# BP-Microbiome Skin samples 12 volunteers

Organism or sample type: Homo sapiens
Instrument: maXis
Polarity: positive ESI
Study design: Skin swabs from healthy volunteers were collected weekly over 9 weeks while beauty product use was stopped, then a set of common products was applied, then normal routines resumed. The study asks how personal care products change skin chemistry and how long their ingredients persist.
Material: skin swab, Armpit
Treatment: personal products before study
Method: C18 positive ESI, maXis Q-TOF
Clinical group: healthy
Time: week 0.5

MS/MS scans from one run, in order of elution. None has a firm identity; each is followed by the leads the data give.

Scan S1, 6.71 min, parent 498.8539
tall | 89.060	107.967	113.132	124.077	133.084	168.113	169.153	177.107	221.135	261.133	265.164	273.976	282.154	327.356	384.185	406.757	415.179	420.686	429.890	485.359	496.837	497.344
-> Fragments with one fitting formula: 113.132 C8H17+, 89.060 C4H9O2+. Commonly read as 89.060 (polyethylene glycol unit), though other structures fit.

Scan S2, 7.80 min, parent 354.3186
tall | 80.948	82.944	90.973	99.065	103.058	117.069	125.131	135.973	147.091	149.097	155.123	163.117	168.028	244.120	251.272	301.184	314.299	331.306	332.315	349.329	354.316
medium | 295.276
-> Fragments with one fitting formula: 125.131 C9H17+, 99.065 C3H7N4+.

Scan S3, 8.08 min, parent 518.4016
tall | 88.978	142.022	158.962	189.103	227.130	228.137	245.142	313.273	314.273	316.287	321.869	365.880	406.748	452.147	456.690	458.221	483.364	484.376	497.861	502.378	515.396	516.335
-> Ion formula C28H56NO7+; adduct and structure open. This scan alone may not settle the call. Some main peaks are unassigned, so the spectrum may be mixed.

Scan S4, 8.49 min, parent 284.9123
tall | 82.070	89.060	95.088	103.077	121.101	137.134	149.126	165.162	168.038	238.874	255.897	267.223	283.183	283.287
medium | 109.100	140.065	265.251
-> No annotation.

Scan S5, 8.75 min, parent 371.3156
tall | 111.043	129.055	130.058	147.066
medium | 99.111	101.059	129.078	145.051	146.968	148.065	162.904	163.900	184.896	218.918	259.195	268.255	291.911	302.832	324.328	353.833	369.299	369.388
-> Ion formula C22H43O4+; adduct and structure open.

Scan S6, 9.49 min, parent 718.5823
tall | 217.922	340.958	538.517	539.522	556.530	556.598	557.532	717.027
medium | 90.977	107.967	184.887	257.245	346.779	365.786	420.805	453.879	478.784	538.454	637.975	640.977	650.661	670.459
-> Tentative composition C40H80NO9+. Some main peaks are unassigned, so the spectrum may be mixed.
